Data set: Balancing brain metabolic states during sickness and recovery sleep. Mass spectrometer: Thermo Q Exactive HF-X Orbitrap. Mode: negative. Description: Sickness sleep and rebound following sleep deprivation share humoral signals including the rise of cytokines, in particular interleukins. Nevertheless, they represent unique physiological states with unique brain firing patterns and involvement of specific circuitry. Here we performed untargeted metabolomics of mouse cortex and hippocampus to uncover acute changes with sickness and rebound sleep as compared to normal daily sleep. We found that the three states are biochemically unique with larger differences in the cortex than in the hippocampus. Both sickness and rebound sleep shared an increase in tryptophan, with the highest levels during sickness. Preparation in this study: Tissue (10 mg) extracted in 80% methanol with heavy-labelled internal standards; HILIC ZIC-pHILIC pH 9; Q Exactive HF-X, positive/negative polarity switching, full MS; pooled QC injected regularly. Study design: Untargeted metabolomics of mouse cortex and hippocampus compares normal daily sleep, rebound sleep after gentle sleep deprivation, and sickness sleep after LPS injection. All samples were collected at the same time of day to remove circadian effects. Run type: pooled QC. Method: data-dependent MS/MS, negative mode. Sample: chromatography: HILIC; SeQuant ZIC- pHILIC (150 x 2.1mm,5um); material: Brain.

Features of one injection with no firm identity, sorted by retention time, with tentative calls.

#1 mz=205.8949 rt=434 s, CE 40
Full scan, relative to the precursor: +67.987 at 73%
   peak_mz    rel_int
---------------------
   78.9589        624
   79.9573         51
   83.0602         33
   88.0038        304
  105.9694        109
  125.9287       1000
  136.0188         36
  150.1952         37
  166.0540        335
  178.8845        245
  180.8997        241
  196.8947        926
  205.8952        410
Reads as inorganic or metal-containing ion. Confidence 0.80.

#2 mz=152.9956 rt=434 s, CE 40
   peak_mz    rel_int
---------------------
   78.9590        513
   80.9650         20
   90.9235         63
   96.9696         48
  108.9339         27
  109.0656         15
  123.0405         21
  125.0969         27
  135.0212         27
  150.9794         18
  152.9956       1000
Reads as inorganic or metal-containing ion. Confidence 0.80.

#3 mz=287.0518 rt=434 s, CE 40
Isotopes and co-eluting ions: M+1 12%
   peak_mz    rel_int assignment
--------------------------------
   97.9312         36
   98.9391         56
  111.0199       1000 C4H3N2O2-
  113.9261         43
Likely formula C10H12N2O8 ([M-H]-, ion C10H11N2O8-). Confidence 0.75.
Possible structures for C10H12N2O8 [M-H]- (probability): Orotidine, O=C(O)c1cc(=O)[nH]c(=O)n1C1OC(CO)C(O)C1O 0.16; O=C(O)C1(n2ccc(=O)[nH]c2=O)OC(CO)C(O)C1O 0.03; other 0.81

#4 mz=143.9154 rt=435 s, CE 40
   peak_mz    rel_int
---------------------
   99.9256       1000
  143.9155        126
Reads as inorganic or metal-containing ion. Confidence 0.65. The spectrum may be mixed.

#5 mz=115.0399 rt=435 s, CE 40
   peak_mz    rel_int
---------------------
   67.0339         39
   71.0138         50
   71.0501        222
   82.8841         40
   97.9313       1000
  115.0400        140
Likely formula C5H8O3 ([M-H]-, ion C5H7O3-). The spectrum may be mixed.

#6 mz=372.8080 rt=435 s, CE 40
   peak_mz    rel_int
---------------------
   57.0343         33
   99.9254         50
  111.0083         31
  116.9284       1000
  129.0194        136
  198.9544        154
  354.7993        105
Reads as inorganic or metal-containing ion. Confidence 0.80. The spectrum may be mixed.

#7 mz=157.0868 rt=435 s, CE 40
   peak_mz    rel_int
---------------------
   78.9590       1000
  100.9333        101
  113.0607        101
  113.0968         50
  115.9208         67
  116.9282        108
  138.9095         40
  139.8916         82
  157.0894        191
Reads as inorganic or metal-containing ion. Confidence 0.80. The spectrum may be mixed.

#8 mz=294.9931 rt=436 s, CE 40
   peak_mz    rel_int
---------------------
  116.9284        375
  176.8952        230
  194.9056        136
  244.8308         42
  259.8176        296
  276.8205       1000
Reads as inorganic or metal-containing ion. Confidence 0.80. The spectrum may be mixed.

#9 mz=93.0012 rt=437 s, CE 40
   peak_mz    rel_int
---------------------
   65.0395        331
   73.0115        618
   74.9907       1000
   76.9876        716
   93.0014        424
Best ion formula, uncertain: C2H5O2S-. Another ion of the same compound would help confirm this. The spectrum may be mixed.

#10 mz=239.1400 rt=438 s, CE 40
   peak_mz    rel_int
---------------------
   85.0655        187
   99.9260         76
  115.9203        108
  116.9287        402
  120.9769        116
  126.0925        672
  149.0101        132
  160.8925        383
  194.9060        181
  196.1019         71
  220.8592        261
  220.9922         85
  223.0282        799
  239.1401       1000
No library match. Formula: undetermined. The spectrum may be mixed.

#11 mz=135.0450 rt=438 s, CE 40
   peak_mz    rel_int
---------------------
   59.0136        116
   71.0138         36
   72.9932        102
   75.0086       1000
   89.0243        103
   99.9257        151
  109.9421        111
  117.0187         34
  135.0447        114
Likely formula C8H8O2 ([M-H]-, ion C8H7O2-). The spectrum may be mixed.

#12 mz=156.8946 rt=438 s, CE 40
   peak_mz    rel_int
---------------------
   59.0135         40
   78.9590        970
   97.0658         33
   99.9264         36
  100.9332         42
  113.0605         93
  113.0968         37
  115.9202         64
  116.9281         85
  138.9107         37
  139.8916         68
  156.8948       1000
Reads as inorganic or metal-containing ion. Confidence 0.80. The spectrum may be mixed.

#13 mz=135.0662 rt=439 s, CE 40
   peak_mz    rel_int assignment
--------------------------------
   50.9660         59
   50.9688         66
   59.0134        146 C2H3O2- (C3H8O2 lost)
   73.9507         64
   75.0087       1000 C2H3O3- (C3H8O lost)
   89.0243        106 C3H5O3- (C2H6O lost)
   99.9257        154
  107.0509         80
  109.9422        166
  111.9413         75
Likely formula C5H12O4 ([M-H]-, ion C5H11O4-). Confidence 0.77. The spectrum may be mixed.

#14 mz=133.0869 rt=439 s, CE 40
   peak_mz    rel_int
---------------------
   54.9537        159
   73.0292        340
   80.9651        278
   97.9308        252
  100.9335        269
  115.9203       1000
Best ion formula, uncertain: C6H13O3-. The spectrum may be mixed.

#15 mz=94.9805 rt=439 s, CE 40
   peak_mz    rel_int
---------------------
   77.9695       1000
Best ion formula, uncertain: CH3O3S-. The call may need more than this one scan. Some main peaks are unassigned, so the spectrum may be mixed.

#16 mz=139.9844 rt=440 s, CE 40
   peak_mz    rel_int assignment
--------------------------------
   73.0295         52
   76.0224         96 C2H6NS- (O2S lost)
   80.9167         34
   95.9344       1000
   96.9425         52 HO2S2- (C2H5N lost)
  113.9348         93
  118.0375         31
  139.9845        934 C2H6NO2S2- precursor
[M-H]- of C2H7NO2S2; best candidate, uncertain: [hydroxysulfonothioyl(methyl)amino]methane, CN(C)S(=O)(O)=S. Confidence 0.50.
Possible structures for C2H7NO2S2 [M-H]- (probability): [hydroxysulfonothioyl(methyl)amino]methane, CN(C)S(=O)(O)=S 0.50; Thiotaurine, NCCS(=O)(O)=S 0.12; (hydroxysulfonothioylamino)ethane, CCNS(=O)(O)=S 0.04; other 0.34

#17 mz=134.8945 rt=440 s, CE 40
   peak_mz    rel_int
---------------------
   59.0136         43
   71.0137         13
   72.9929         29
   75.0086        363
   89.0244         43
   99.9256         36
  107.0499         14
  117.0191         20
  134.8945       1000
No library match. Formula: undetermined. The spectrum may be mixed.

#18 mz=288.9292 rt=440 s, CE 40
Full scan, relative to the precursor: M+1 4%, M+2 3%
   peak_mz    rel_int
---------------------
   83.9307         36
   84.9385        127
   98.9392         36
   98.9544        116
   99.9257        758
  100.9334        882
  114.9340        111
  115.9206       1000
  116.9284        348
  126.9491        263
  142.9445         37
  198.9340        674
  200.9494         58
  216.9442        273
Reads as inorganic or metal-containing ion. Confidence 0.80.

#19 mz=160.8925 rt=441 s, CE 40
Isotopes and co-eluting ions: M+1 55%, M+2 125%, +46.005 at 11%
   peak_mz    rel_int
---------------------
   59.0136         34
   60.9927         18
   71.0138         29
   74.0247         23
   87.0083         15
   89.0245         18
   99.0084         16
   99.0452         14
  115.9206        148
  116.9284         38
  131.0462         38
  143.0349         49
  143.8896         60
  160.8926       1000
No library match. Formula: undetermined.

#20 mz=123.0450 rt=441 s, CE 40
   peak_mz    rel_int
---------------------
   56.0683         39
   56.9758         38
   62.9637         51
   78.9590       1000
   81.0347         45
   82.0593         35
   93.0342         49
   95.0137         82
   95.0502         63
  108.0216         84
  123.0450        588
Likely formula C7H8O2 ([M-H]-, ion C7H7O2-). The spectrum may be mixed.

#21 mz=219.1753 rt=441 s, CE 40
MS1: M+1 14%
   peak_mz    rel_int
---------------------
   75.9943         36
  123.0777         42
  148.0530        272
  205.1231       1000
Best ion formula, uncertain: C15H23O-. Some main peaks are unassigned, so the spectrum may be mixed.

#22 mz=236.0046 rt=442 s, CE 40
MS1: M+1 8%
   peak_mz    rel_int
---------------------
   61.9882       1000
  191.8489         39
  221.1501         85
Best ion formula, uncertain: C6H6NO9-. Confidence 0.58.

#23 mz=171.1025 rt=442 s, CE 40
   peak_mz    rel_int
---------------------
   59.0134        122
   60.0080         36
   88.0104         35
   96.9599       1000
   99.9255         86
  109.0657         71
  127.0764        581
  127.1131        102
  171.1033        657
Best ion formula, uncertain: C9H15O3-. The spectrum may be mixed.

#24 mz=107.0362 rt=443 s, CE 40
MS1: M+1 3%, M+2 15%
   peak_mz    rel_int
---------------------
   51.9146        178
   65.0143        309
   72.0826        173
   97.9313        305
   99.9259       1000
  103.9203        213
Best ion formula, uncertain: C4H3N4-.

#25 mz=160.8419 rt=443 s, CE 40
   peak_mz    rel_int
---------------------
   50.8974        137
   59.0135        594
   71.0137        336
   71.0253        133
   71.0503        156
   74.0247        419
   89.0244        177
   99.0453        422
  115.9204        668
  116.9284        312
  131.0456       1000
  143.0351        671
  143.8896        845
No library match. Formula: undetermined.

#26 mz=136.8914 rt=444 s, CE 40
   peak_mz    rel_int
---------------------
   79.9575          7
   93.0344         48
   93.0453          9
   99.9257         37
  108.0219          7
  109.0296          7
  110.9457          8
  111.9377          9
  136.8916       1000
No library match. Formula: undetermined.

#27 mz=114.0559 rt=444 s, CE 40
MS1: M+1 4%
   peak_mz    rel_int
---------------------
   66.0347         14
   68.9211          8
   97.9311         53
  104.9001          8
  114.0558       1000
Likely formula C5H9NO2 ([M-H]-, ion C5H8NO2-).

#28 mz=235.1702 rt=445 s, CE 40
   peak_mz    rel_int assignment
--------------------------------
   61.9882        193
  100.9335         78
  115.9201         96
  116.9284        101
  156.8945         62
  156.9362         58
  178.0996         62
  190.8483        199
  205.1233         90 C13H17O2- (C2H6 lost)
  208.8599         53
  216.9123        195
  220.1225         47
  220.1467       1000 C14H20O2-•
  235.1699        124 C15H23O2- precursor
Best ion formula, uncertain: C15H23O2-. The call may need more than this one scan. Confidence 0.80. The spectrum may be mixed.

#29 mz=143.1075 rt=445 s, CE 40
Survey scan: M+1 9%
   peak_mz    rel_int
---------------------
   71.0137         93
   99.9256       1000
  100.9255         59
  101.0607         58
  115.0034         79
Likely formula C8H16O2 ([M-H]-, ion C8H15O2-). Some main peaks are unassigned, so the spectrum may be mixed.
